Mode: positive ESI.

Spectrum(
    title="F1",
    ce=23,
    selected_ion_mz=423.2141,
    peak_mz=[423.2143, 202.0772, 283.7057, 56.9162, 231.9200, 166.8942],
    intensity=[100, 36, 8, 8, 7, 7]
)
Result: Formula candidates: C20H36ClO7+ (score 0.18, explains 35%). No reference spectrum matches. Retention time: 26.3 min.

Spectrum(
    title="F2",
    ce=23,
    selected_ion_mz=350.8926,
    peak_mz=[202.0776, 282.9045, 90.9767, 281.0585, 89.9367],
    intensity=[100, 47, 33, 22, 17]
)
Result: Reads as inorganic or metal-containing ion. This scan alone may not settle the call. Retention time: 26.3 min.

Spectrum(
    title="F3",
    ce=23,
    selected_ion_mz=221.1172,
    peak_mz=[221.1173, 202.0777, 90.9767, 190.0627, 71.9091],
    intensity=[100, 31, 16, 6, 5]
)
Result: Ion formula probably C13H17O3+. Retention time: 26.2 min.

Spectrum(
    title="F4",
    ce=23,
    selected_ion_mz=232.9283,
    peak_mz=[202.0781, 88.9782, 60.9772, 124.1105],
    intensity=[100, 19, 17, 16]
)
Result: Ion formula probably C5H3ClNaO5S+. This ion alone may not settle the call. Retention time: 26.3 min.

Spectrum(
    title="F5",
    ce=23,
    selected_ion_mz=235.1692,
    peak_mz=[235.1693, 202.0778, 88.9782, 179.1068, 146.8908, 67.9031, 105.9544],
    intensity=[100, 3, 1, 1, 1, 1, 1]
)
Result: Ion formula probably C15H23O2+. Retention time: 26.2 min.

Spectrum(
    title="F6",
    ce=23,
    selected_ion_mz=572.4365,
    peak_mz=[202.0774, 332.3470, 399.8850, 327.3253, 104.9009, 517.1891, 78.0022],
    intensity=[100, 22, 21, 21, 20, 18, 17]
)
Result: Ion formula probably C28H62NO10+. This scan alone may not settle the call. Retention time: 26.3 min.

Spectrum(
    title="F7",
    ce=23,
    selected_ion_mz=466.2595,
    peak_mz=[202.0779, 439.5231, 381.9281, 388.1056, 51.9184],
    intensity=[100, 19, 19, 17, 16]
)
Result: No confident formula. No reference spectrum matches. Retention time: 26.2 min.

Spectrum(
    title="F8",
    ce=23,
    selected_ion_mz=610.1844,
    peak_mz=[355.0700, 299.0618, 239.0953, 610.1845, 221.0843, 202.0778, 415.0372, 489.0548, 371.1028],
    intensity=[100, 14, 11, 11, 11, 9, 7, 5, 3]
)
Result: Reads as siloxane background ion. Retention time: 26.3 min.

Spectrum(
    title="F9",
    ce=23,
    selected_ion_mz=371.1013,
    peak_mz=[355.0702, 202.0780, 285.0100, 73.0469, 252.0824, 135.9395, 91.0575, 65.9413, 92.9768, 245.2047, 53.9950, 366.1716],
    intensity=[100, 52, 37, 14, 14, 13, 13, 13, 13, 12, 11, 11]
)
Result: Reads as siloxane background ion. This scan alone may not settle the call. Retention time: 26.3 min.

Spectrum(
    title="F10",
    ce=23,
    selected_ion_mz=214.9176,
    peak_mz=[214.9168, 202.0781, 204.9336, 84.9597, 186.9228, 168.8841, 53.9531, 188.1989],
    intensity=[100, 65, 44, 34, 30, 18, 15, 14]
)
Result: Ion formula probably C5HClNaO4S+. This scan alone may not settle the call. Retention time: 26.3 min.

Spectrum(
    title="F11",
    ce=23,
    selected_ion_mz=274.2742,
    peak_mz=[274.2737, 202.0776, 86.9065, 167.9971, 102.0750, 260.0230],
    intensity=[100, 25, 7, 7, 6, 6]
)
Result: Ion formula probably C16H36NO2+. Retention time: 26.3 min.

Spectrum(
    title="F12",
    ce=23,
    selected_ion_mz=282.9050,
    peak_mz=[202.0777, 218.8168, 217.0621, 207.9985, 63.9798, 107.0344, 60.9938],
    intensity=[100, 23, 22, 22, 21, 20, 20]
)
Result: Ion formula probably C8H5KO3PS2+. This scan alone may not settle the call. Some main peaks are unassigned, so the spectrum may be mixed. Retention time: 26.3 min.

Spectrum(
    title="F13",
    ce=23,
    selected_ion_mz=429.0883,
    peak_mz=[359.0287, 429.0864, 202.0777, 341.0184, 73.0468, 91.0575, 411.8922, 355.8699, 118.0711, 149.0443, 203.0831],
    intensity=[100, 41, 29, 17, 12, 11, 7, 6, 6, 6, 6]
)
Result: Reads as siloxane background ion. Retention time: 26.3 min.

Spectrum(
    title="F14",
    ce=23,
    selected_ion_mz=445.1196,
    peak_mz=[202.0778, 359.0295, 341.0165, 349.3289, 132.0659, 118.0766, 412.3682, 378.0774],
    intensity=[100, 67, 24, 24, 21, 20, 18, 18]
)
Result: Reads as siloxane background ion. Retention time: 26.3 min.

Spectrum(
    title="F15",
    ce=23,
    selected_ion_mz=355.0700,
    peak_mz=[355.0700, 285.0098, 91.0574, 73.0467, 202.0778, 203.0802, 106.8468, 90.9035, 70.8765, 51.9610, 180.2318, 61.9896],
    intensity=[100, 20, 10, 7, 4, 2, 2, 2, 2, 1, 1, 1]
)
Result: Reads as siloxane background ion. Retention time: 26.2 min.

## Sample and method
Organism or sample type: Homo sapiens
MS platform: Thermo Orbitrap Exploris 240
Study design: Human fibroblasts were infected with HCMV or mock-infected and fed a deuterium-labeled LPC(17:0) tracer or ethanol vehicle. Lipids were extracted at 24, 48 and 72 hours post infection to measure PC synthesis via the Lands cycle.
Sample metadata: strain: HFF-hTERT fibroblasts; material: cultured fibroblast cells; time: 24 hours post infection; treatment: HCMV infection (TB40/E-GFP); sample source: Primary human fibroblast cells (HFF)
Title: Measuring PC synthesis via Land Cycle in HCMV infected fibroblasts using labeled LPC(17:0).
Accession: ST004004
